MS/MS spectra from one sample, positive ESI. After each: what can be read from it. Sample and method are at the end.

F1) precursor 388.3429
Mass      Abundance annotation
57.072    22
71.086    30
83.049    27
101.060   98        C5H9O2+
111.044   182       C6H7O2+
129.054   546       C6H9O3+
147.064   166       C6H11O4+
241.177   167
259.189   192       C14H27O4+ (*OC(=O)CCCCC(=O)OCC(CC)CCCC)
328.077   33
371.094   35
371.223   21
371.315   1000      C22H43O4+
Interpretation: Likely Di(2-ethylhexyl) adipate, CCCCC(CC)COC(=O)CCCCC(=O)OCC(CC)CCCC (C22H42O4, [M+NH4]+). RT = 254 s.
Chance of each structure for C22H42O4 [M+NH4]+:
- Di(2-ethylhexyl) adipate, CCCCC(CC)COC(=O)CCCCC(=O)OCC(CC)CCCC, p=0.85
- Dioctyl adipate, CCCCCCCCOC(=O)CCCCC(=O)OCCCCCCCC, p=0.07
- other, p=0.08

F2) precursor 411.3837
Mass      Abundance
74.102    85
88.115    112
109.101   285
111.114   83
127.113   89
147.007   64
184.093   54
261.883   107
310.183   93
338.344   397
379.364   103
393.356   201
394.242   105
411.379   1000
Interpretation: Small ions: 109.101 C8H13+. RT = 269 s

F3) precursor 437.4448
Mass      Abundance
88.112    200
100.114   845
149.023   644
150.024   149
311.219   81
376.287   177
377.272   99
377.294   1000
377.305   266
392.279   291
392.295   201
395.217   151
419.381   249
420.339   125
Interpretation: Composition C28H57N2O+; not identified further. This scan alone may not settle the call. RT = 274 s

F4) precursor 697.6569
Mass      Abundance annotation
184.065   33
360.323   1000      C22H43NNaO+
513.443   163
514.452   205
582.539   174
635.857   81
637.451   20
637.914   20
638.146   20
638.422   167
638.452   41
Interpretation: Best ion formula, uncertain: C44H86N2NaO2+. This ion alone may not settle the call. RT = 276 s

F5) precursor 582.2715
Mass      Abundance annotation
223.053   61
271.203   35
279.115   44
335.184   32
397.060   30
453.125   67
509.180   231
565.247   1000      C29H43O7P2+
582.271   115       precursor
Interpretation: Best ion formula, uncertain: C29H46NO7P2+. RT = 287 s

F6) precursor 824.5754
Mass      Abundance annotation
184.073   48        C5H15NO4P+
641.507   108
765.501   161       C43H74O9P+
806.564   194       C46H81NO8P+
821.947   5
824.574   1000      precursor
Interpretation: Tentatively the lipid PC 38:5;O (C46H82NO9P, [M+H]+). RT = 307 s

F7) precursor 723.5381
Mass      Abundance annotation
500.481   6
540.473   205
664.465   299       C36H68NNaO6P+
721.234   8
723.538   1000      precursor
Interpretation: Tentatively the lipid SM 34:2;O2 (C39H77N2O6P, [M+Na]+). RT = 313 s

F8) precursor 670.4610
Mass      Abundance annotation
111.044   25
119.085   256       C9H11+
267.261   58
269.201   78
385.302   70
413.325   289       C24H45O5+
515.365   295
533.359   287
533.411   109
653.416   529
653.442   1000      C40H61O7+
653.540   121
Interpretation: Best ion formula, uncertain: C40H64NO7+. This scan alone may not settle the call. RT = 326 s.
Chance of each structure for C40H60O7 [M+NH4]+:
- CCCCCCCCCCCCCCCCCC(=O)OCC(O)C1OC(c2ccc(C)cc2)OC2COC(c3ccc(C)cc3)OC21, p=0.27
- other, p=0.73

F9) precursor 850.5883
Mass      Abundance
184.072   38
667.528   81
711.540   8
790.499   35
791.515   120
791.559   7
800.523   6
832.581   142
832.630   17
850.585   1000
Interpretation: Losses from the precursor: H2O to 832.581, C3H9N to 791.515. RT = 330 s

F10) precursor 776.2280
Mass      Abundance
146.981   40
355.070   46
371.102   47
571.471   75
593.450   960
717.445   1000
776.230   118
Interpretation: Likely siloxane background ion. This scan alone may not settle the call. RT = 334 s

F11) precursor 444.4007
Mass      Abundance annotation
71.085    37
121.098   26
139.110   150
165.098   35
185.116   1000      C10H17O3+
203.120   69
297.234   72
315.182   54
315.256   90
315.279   28
427.314   100
427.376   909       C26H51O4+
427.410   30
444.396   246
Interpretation: Best ion formula, uncertain: C26H54NO4+. This ion alone may not settle the call. RT = 336 s

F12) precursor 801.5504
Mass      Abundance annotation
203.142   31
219.174   1000      C15H23O+
728.463   30
784.524   203       C48H70N3O6+
801.549   889       precursor
Interpretation: [M+NH4]+ of C48H69N3O6; best candidate, uncertain: Irganox 3114, CC(C)(C)c1cc(Cn2c(=O)n(Cc3cc(C(C)(C)C)c(O)c(C(C)(C)C)c3)c(=O)n(Cc3cc(C(C)(C)C)c(O)c(C(C)(C)C)c3)c2=O)cc(C(C)(C)C)c1O. RT = 339 s.
Chance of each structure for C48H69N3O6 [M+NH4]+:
- Irganox 3114, CC(C)(C)c1cc(Cn2c(=O)n(Cc3cc(C(C)(C)C)c(O)c(C(C)(C)C)c3)c(=O)n(Cc3cc(C(C)(C)C)c(O)c(C(C)(C)C)c3)c2=O)cc(C(C)(C)C)c1O, p=0.65
- other, p=0.35

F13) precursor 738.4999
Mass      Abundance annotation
184.079   26
311.259   112       C19H35O3+
330.288   21
597.484   961
738.506   1000      precursor
Interpretation: Ion C39H74NNaO8P+, likely [M+Na]+ of C39H74NO8P; structure open. RT = 346 s

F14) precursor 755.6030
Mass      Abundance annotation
146.981   122
184.072   900       C5H15NO4P+
550.486   225
571.469   95
572.468   766
695.454   96
696.463   1000
753.124   53
Interpretation: Composition C43H84N2O6P+; not identified further. Class: Sphingolipids. RT = 366 s

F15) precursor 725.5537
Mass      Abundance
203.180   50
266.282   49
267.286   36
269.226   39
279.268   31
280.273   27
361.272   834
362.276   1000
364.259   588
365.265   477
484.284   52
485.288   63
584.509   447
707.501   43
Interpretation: Formula candidates: C41H78N2O6P+ 0.10. RT = 400 s

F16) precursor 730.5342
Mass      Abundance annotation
184.071   110
589.518   979       C38H69O4+
730.535   1000      precursor
Interpretation: Best ion formula, uncertain: C40H77NO8P+. Class: Glycerophospholipids. RT = 400 s

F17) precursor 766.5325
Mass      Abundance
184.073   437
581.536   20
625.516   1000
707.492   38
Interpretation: Composition C43H77NO8P+; not identified further. RT = 401 s

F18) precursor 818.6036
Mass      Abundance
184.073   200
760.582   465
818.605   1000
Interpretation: Best ion formula, uncertain: C48H85NO7P+. This scan alone may not settle the call. RT = 401 s

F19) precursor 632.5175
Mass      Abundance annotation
135.116   23
173.129   22
243.212   40        C18H27+
261.220   58        C18H29O+
311.255   116
335.259   303       C24H33N+•
337.274   563       C21H37O3+
339.287   39        C21H39O3+
361.261   25
531.412   25
541.453   25
597.482   896
615.497   746       C39H67O5+
632.523   1000      precursor
Interpretation: Composition C39H70NO5+; not identified further. Class: Glycerolipids. RT = 418 s

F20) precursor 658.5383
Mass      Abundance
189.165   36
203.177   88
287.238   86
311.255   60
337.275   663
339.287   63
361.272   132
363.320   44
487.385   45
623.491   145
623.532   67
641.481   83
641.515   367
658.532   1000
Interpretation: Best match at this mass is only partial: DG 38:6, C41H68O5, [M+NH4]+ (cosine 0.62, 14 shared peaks). RT = 431 s

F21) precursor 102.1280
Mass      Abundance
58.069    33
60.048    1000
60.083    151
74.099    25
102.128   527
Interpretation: Best ion formula, uncertain: C6H16N+. Some main peaks are unassigned, so the spectrum may be mixed. RT = 440 s

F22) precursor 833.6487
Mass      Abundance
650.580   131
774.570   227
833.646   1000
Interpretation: Best ion formula, uncertain: C47H91N2NaO6P+. This scan alone may not settle the call. RT = 442 s

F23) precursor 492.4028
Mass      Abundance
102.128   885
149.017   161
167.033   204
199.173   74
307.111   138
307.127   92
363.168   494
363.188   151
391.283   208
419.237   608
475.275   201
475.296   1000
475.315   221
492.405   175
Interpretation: Best ion formula, uncertain: C30H54NO4+. This spectrum alone may not be enough to confirm it. Some main peaks are unassigned, so the spectrum may be mixed. RT = 456 s

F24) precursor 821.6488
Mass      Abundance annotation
638.581   112
762.574   207       C43H82NNaO6P+
821.648   1000      precursor
Interpretation: Ion C46H91N2NaO6P+, likely [M+Na]+ of C46H91N2O6P; structure open. Class: Sphingolipids. RT = 462 s

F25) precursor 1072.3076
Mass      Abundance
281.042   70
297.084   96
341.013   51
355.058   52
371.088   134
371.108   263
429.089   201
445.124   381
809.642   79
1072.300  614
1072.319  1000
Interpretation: Likely siloxane background ion. This scan alone may not settle the call. RT = 463 s

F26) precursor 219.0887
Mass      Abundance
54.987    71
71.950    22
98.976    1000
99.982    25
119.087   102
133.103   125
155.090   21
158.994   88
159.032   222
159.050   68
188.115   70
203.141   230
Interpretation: Likely metal adduct ion. RT = 479 s

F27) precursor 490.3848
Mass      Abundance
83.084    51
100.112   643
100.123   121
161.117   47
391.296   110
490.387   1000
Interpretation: Small ions: 161.117 C8H17O3+, 100.112 C6H14N+. RT = 479 s

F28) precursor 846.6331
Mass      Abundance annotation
184.073   8
264.267   8         C18H34N+
547.367   7
663.568   47
666.638   62        C42H84NO4+
684.652   110
759.554   10
787.554   116
787.607   17
788.586   19        C45H84NNaO6P+
788.633   11
843.907   5
843.930   5
846.632   1000      precursor
Interpretation: Best ion formula, uncertain: C48H90NNaO7P+. Class: Glycerophospholipids. RT = 480 s

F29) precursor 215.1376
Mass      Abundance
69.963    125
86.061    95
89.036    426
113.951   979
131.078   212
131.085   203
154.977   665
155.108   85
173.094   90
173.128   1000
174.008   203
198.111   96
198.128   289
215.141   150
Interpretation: Losses from the precursor: C2H2O to 173.128. Small ions: 86.061 C4H8NO+. RT = 484 s

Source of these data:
Sample origin: Homo sapiens
Study design: Obese subfertile women underwent a very low energy diet with liquid meal replacement or standard dietary counseling and education. Plasma was profiled before and after the intervention to assess metabolic effects of weight reduction.
Run details: material: plasma
Project: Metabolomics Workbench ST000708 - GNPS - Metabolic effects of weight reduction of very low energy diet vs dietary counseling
